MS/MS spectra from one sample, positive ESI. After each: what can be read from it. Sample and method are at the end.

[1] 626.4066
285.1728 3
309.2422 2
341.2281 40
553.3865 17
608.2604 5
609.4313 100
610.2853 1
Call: The ion is C37H56NO7+. A better scan would help confirm this. Some main peaks are unassigned, so the spectrum may be mixed. RT = 1322 s

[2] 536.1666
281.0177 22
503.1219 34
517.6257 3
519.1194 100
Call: Likely siloxane background ion. A better scan would help confirm this. RT = 1324 s

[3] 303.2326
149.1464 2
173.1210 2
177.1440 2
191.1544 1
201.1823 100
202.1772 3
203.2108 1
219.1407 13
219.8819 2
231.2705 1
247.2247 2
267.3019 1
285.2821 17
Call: The ion is C20H31O2+. A better scan would help confirm this. Some main peaks are unassigned, so the spectrum may be mixed. RT = 1338 s

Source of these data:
Source: Homo sapiens
MS platform: LTQ Orbitrap Velos
Treatment: mock infection (control)
Time: 12 h
Method: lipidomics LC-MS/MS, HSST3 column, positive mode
Material: primary lung fibroblasts
Project: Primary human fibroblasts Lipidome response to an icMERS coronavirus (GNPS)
